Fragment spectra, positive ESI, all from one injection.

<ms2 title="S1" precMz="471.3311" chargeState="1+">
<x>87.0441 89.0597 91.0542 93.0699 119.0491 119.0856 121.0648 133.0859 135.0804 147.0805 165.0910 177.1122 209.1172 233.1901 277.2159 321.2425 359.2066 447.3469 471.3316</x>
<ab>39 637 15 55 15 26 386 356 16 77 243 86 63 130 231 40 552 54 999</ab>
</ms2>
Likely CC(C)(C)CC(C)(C)c1ccc(OCCOCCOCCOCCOCCOCCO)cc1 (C26H46O7, [M+H]+). Class: Benzene and substituted derivatives. Confidence 0.71. Elutes at 19 s.
Ranked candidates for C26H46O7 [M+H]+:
CC(C)(C)CC(C)(C)c1ccc(OCCOCCOCCOCCOCCOCCO)cc1: 0.71
not listed: 0.29
Fragment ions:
87.0441 C4H7O2+
93.0699 C7H9+
119.0856 C9H11+
121.0648 C8H9O+
147.0805 C10H11O+
165.0910 C10H13O2+
209.1172 C12H17O3+
233.1901 C16H25O+ (*CCOc1ccc(C(C)(C)CC(C)(C)C)cc1)
277.2159 C18H29O2+ (*CCOCCOc1ccc(C(C)(C)CC(C)(C)C)cc1)
321.2425 C20H33O3+ (*CCOCCOCCOc1ccc(C(C)(C)CC(C)(C)C)cc1)
359.2066 C18H31O7+ (*c1ccc(OCCOCCOCCOCCOCCOCCO)cc1)
471.3316 C26H47O7+ (precursor)

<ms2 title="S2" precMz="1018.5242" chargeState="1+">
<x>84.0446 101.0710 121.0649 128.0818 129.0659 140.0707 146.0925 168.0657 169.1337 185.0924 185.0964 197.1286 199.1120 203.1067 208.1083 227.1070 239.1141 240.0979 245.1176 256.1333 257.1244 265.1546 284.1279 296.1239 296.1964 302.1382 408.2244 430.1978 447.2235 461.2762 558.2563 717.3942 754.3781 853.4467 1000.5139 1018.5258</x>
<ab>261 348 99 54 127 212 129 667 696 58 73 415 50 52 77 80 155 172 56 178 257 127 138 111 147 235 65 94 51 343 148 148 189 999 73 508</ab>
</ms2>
By mass alone: 169.1337 C9H17N2O+, 168.0657 C8H10NO3+, 140.0707 C7H10NO2+, 129.0659 C5H9N2O2+, 128.0818 C5H10N3O+, 121.0649 C8H9O+, 101.0710 C4H9N2O+, 84.0446 C4H6NO+. No formula scored well. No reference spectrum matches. Elutes at 234 s.

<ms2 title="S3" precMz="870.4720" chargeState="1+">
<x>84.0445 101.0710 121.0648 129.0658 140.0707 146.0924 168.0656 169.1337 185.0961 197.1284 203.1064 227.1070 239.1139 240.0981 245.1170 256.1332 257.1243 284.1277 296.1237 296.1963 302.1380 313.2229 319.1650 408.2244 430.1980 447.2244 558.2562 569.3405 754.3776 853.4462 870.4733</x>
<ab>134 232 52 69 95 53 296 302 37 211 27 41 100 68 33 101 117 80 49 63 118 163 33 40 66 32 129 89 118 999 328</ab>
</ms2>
Neutral losses: NH3 to 853.4462. By mass alone: 169.1337 C9H17N2O+, 168.0656 C8H10NO3+, 146.0924 C5H12N3O2+, 140.0707 C7H10NO2+, 129.0658 C5H9N2O2+, 121.0648 C8H9O+, 101.0710 C4H9N2O+, 84.0445 C4H6NO+. No formula scored well. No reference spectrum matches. Elutes at 210 s.

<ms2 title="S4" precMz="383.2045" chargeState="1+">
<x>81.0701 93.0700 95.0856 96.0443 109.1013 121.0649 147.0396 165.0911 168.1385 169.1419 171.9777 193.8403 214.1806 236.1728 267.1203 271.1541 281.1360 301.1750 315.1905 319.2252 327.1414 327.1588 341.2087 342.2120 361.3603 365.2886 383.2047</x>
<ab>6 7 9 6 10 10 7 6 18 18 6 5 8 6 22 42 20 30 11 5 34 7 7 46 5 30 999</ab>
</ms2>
Tentative composition C18H32NaO7+. Elutes at 321 s.

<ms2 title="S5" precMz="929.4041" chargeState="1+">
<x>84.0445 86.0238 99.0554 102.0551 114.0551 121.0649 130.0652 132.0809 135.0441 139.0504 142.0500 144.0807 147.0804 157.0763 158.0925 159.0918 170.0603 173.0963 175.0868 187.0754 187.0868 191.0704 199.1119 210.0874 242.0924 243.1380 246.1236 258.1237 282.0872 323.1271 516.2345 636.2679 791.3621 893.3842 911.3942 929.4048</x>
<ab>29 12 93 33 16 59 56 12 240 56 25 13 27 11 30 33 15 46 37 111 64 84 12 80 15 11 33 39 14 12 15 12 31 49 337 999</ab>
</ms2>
Likely formula C46H56N8O13 ([M+H]+, ion C46H57N8O13+). A better scan would help confirm this. Confidence 0.73. Elutes at 238 s.
Fragment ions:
84.0445 C4H6NO+
99.0554 C4H7N2O+
102.0551 C4H8NO2+
114.0551 C5H8NO2+
121.0649 C8H9O+
130.0652 C9H8N+
135.0441 C8H7O2+
139.0504 C6H7N2O2+
142.0500 C6H8NO3+
147.0804 C10H11O+
158.0925 C6H12N3O2+
159.0918 C10H11N2+
170.0603 C11H8NO+
173.0963 C12H13O+
175.0868 C10H11N2O+
187.0754 C12H11O2+
187.0868 C11H11N2O+
191.0704 C11H11O3+
210.0874 C9H12N3O3+
242.0924 C13H12N3O2+
246.1236 C13H16N3O2+
258.1237 C14H16N3O2+
282.0872 C15H12N3O3+
893.3842 C46H53N8O11+ (2 H2O lost)
911.3942 C46H55N8O12+ (H2O lost)
929.4048 C46H57N8O13+ (precursor)

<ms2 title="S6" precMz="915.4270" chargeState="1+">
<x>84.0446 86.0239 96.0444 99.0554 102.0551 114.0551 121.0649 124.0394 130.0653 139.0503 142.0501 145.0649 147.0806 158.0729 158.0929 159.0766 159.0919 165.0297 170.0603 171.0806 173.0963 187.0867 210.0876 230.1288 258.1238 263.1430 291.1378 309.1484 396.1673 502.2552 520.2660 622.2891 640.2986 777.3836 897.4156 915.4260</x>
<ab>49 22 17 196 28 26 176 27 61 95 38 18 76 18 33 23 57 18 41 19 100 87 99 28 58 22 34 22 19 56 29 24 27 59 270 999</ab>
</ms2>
Likely formula C46H58N8O12 ([M+H]+, ion C46H59N8O12+). Confidence 0.72. Elutes at 243 s.
Fragment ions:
84.0446 C4H6NO+
86.0239 C3H4NO2+
96.0444 C5H6NO+
99.0554 C4H7N2O+
102.0551 C4H8NO2+
114.0551 C5H8NO2+
121.0649 C8H9O+
124.0394 C6H6NO2+
130.0653 C9H8N+
139.0503 C6H7N2O2+
142.0501 C6H8NO3+
145.0649 C10H9O+
147.0806 C10H11O+
158.0929 C6H12N3O2+
159.0766 C6H11N2O3+
159.0919 C10H11N2+
165.0297 C7H5N2O3+
170.0603 C11H8NO+
171.0806 C12H11O+
173.0963 C12H13O+
187.0867 C11H11N2O+
210.0876 C9H12N3O3+
230.1288 C13H16N3O+
258.1238 C14H16N3O2+
263.1430 C19H19O+
309.1484 C20H21O3+
897.4156 C46H57N8O11+ (H2O lost)
915.4260 C46H59N8O12+ (precursor)

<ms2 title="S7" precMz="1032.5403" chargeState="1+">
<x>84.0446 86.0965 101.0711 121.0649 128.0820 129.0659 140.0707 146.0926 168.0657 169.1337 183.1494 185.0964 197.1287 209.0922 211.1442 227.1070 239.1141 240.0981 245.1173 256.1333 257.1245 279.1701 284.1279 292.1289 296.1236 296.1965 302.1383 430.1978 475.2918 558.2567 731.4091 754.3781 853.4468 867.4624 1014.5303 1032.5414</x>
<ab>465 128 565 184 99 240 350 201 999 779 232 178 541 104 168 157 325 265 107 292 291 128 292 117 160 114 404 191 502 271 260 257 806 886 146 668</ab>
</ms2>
Neutral losses: H2O to 1014.5303. By mass alone: 169.1337 C9H17N2O+, 168.0657 C8H10NO3+, 140.0707 C7H10NO2+, 129.0659 C5H9N2O2+, 121.0649 C8H9O+, 101.0711 C4H9N2O+, 86.0965 C5H12N+, 84.0446 C4H6NO+. No formula scored well. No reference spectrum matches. Elutes at 240 s.

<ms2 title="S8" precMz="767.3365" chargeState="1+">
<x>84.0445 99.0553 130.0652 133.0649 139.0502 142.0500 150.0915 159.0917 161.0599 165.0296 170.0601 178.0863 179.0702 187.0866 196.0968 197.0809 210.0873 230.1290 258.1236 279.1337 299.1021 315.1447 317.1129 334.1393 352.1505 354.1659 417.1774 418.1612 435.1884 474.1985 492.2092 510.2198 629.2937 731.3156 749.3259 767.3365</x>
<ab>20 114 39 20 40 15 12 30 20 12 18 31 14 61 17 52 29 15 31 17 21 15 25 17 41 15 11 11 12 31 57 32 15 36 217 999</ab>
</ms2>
Tentative composition C36H47N8O11+. Confidence 0.57. Elutes at 148 s.
Fragment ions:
84.0445 C4H6NO+
99.0553 C4H7N2O+
130.0652 C9H8N+
133.0649 C9H9O+
139.0502 C6H7N2O2+
142.0500 C6H8NO3+
150.0915 C9H12NO+
159.0917 C10H11N2+
161.0599 C10H9O2+
165.0296 C7H5N2O3+
170.0601 C11H8NO+
178.0863 C10H12NO2+
179.0702 C10H11O3+
187.0866 C11H11N2O+
196.0968 C10H14NO3+
197.0809 C10H13O4+
210.0873 C9H12N3O3+
230.1290 C13H16N3O+
258.1236 C14H16N3O2+
279.1337 C14H19N2O4+
299.1021 C16H15N2O4+
317.1129 C16H17N2O5+
334.1393 C16H20N3O5+
492.2092 C22H30N5O8+
731.3156 C36H43N8O9+ (2 H2O lost)
749.3259 C36H45N8O10+ (H2O lost)
767.3365 C36H47N8O11+ (precursor)

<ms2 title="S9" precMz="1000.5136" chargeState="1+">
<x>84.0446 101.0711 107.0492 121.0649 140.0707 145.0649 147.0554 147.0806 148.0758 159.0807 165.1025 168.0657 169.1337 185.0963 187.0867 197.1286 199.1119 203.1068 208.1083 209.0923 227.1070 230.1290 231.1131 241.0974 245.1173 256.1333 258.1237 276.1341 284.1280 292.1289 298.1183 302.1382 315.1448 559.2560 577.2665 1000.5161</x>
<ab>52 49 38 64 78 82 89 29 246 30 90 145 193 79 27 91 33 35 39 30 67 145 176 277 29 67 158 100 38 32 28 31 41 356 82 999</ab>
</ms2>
By mass alone: 169.1337 C9H17N2O+, 168.0657 C8H10NO3+, 165.1025 C9H13N2O+, 140.0707 C7H10NO2+, 121.0649 C8H9O+, 107.0492 C7H7O+, 101.0711 C4H9N2O+, 84.0446 C4H6NO+. No formula scored well. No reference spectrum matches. Elutes at 226 s.

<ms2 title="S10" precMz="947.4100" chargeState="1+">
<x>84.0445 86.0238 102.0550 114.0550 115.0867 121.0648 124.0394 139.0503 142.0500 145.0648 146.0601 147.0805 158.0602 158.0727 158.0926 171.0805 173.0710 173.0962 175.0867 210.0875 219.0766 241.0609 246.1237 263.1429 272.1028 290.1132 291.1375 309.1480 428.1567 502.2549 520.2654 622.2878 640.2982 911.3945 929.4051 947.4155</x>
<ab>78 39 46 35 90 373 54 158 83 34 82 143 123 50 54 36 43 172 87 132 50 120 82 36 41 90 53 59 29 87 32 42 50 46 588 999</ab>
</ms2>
Tentative composition C46H59N8O14+. A better scan would help confirm this. Confidence 0.78. Elutes at 219 s.
Fragment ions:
84.0445 C4H6NO+
86.0238 C3H4NO2+
102.0550 C4H8NO2+
114.0550 C5H8NO2+
115.0867 C5H11N2O+
121.0648 C8H9O+
124.0394 C6H6NO2+
139.0503 C6H7N2O2+
142.0500 C6H8NO3+
145.0648 C10H9O+
146.0601 C9H8NO+
147.0805 C10H11O+
158.0602 C10H8NO+
158.0926 C6H12N3O2+
171.0805 C12H11O+
173.0710 C10H9N2O+
173.0962 C12H13O+
175.0867 C10H11N2O+
210.0875 C9H12N3O3+
219.0766 C11H11N2O3+
241.0609 C13H9N2O3+
246.1237 C13H16N3O2+
263.1429 C19H19O+
272.1028 C14H14N3O3+
290.1132 C14H16N3O4+
309.1480 C20H21O3+
911.3945 C46H55N8O12+ (2 H2O lost)
929.4051 C46H57N8O13+ (H2O lost)
947.4155 C46H59N8O14+ (precursor)

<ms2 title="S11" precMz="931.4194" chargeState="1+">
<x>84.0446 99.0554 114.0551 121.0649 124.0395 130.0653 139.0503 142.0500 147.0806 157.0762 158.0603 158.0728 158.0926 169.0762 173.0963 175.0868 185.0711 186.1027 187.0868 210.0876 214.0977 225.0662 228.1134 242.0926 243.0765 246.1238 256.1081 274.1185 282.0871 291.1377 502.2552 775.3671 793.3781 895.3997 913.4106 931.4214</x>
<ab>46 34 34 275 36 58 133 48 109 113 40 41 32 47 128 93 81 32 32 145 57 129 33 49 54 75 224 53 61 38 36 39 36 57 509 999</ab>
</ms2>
Tentative composition C46H59N8O13+. Confidence 0.59. Elutes at 223 s.
Fragment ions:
84.0446 C4H6NO+
99.0554 C4H7N2O+
114.0551 C5H8NO2+
121.0649 C8H9O+
124.0395 C6H6NO2+
130.0653 C9H8N+
139.0503 C6H7N2O2+
142.0500 C6H8NO3+
147.0806 C10H11O+
157.0762 C10H9N2+
158.0603 C10H8NO+
158.0926 C6H12N3O2+
169.0762 C11H9N2+
173.0963 C12H13O+
175.0868 C10H11N2O+
185.0711 C11H9N2O+
186.1027 C11H12N3+
187.0868 C11H11N2O+
210.0876 C9H12N3O3+
214.0977 C12H12N3O+
225.0662 C13H9N2O2+
228.1134 C13H14N3O+
242.0926 C13H12N3O2+
243.0765 C13H11N2O3+
246.1238 C13H16N3O2+
256.1081 C14H14N3O2+
274.1185 C14H16N3O3+
282.0871 C15H12N3O3+
895.3997 C46H55N8O11+ (2 H2O lost)
913.4106 C46H57N8O12+ (H2O lost)
931.4214 C46H59N8O13+ (precursor)

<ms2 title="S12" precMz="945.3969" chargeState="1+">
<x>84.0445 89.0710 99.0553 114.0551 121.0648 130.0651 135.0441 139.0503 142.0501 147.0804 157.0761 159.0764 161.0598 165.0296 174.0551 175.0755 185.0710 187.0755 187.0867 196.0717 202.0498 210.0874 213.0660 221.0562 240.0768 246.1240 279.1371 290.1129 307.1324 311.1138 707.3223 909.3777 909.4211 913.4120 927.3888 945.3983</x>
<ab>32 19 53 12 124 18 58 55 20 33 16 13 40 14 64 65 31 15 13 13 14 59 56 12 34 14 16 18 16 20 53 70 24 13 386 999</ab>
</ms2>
Neutral losses: H2O to 927.3888, 2 H2O to 909.3777. By mass alone: 142.0501 C6H8NO3+, 139.0503 C6H7N2O2+, 121.0648 C8H9O+, 99.0553 C4H7N2O+, 89.0710 C3H9N2O+, 84.0445 C4H6NO+. No formula scored well. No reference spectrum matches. Elutes at 208 s.

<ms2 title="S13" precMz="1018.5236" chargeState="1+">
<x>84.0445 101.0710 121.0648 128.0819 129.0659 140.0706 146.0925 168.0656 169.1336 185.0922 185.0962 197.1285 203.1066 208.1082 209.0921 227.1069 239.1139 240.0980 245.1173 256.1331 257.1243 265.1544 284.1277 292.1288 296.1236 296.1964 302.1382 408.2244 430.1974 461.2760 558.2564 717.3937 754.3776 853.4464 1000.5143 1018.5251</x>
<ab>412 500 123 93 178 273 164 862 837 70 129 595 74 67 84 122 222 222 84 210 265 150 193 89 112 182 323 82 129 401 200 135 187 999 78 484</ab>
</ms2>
By mass alone: 169.1336 C9H17N2O+, 168.0656 C8H10NO3+, 146.0925 C5H12N3O2+, 140.0706 C7H10NO2+, 129.0659 C5H9N2O2+, 128.0819 C5H10N3O+, 121.0648 C8H9O+, 101.0710 C4H9N2O+, 84.0445 C4H6NO+. No formula scored well. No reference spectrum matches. Elutes at 208 s.

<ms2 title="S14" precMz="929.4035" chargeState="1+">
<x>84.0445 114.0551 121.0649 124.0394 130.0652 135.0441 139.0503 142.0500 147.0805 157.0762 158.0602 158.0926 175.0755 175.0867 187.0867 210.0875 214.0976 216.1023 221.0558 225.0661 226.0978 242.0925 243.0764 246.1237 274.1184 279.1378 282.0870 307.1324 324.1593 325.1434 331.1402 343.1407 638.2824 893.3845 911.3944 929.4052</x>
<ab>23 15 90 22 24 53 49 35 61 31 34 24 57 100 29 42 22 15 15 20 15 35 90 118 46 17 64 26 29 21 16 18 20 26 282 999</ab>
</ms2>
Likely formula C46H56N8O13 ([M+H]+, ion C46H57N8O13+). A better scan would help confirm this. Confidence 0.73. Elutes at 209 s.
Fragment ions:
84.0445 C4H6NO+
114.0551 C5H8NO2+
121.0649 C8H9O+
124.0394 C6H6NO2+
130.0652 C9H8N+
135.0441 C8H7O2+
139.0503 C6H7N2O2+
142.0500 C6H8NO3+
147.0805 C10H11O+
157.0762 C10H9N2+
158.0602 C10H8NO+
158.0926 C6H12N3O2+
175.0755 C11H11O2+
175.0867 C10H11N2O+
187.0867 C11H11N2O+
210.0875 C9H12N3O3+
214.0976 C12H12N3O+
216.1023 C13H14NO2+
221.0558 C10H9N2O4+
225.0661 C13H9N2O2+
226.0978 C13H12N3O+
242.0925 C13H12N3O2+
243.0764 C13H11N2O3+
246.1237 C13H16N3O2+
274.1184 C14H16N3O3+
279.1378 C19H19O2+
282.0870 C15H12N3O3+
324.1593 C20H22NO3+
893.3845 C46H53N8O11+ (2 H2O lost)
911.3944 C46H55N8O12+ (H2O lost)
929.4052 C46H57N8O13+ (precursor)

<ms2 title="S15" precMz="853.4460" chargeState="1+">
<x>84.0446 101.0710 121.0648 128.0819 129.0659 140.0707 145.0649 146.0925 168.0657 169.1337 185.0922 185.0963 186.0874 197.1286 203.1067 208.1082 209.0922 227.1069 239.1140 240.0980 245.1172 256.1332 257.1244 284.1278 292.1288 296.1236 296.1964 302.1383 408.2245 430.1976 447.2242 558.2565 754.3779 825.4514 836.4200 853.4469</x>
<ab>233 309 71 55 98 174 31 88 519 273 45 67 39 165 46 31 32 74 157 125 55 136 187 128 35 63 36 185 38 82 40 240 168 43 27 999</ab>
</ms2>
Tentative composition C42H61N8O11+. Confidence 0.59. Elutes at 233 s.
Fragment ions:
84.0446 C4H6NO+
101.0710 C4H9N2O+
121.0648 C8H9O+
128.0819 C5H10N3O+
129.0659 C5H9N2O2+
140.0707 C7H10NO2+
145.0649 C10H9O+
146.0925 C5H12N3O2+
168.0657 C8H10NO3+
169.1337 C9H17N2O+
185.0922 C8H13N2O3+
185.0963 C13H13O+
186.0874 C7H12N3O3+
197.1286 C10H17N2O2+
203.1067 C13H15O2+
208.1082 C10H14N3O2+
209.0922 C10H13N2O3+
227.1069 C15H15O2+
239.1140 C10H15N4O3+
245.1172 C15H17O3+
256.1332 C16H18NO2+
284.1278 C17H18NO3+
292.1288 C14H18N3O4+
296.1236 C13H18N3O5+
296.1964 C15H26N3O3+
302.1383 C17H20NO4+
558.2565 C27H36N5O8+
754.3779 C37H52N7O10+ (C5H9NO lost)
825.4514 C41H61N8O10+ (CO lost)
836.4200 C42H58N7O11+ (NH3 lost)
853.4469 C42H61N8O11+ (precursor)

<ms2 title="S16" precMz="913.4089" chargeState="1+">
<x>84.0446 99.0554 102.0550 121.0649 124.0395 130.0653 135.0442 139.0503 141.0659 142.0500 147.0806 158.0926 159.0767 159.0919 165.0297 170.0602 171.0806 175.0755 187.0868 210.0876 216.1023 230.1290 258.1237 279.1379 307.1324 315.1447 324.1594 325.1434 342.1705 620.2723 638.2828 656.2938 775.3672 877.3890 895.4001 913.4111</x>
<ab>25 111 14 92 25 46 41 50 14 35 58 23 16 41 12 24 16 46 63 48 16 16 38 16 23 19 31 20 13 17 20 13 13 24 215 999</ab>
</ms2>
Likely formula C46H56N8O12 ([M+H]+, ion C46H57N8O12+). Confidence 0.78. Elutes at 222 s.
Fragment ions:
84.0446 C4H6NO+
99.0554 C4H7N2O+
102.0550 C4H8NO2+
121.0649 C8H9O+
124.0395 C6H6NO2+
130.0653 C9H8N+
135.0442 C8H7O2+
139.0503 C6H7N2O2+
141.0659 C6H9N2O2+
142.0500 C6H8NO3+
147.0806 C10H11O+
158.0926 C6H12N3O2+
159.0767 C6H11N2O3+
159.0919 C10H11N2+
165.0297 C7H5N2O3+
170.0602 C11H8NO+
171.0806 C12H11O+
175.0755 C11H11O2+
187.0868 C11H11N2O+
210.0876 C9H12N3O3+
216.1023 C13H14NO2+
230.1290 C13H16N3O+
258.1237 C14H16N3O2+
279.1379 C19H19O2+
324.1594 C20H22NO3+
638.2828 C32H40N5O9+
877.3890 C46H53N8O10+ (2 H2O lost)
895.4001 C46H55N8O11+ (H2O lost)
913.4111 C46H57N8O12+ (precursor)

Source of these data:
Organism: Methylobacter tundripaludum
Mass spectrometer: Q-Exactive
Preparation in this study: Q-Exactive LC-MS/MS with collision energy 15 or stepped; HPLC fractions of extract re-analysed.
Method: stepped collision energy
Dataset: Methylobacter Natural Product Discovery
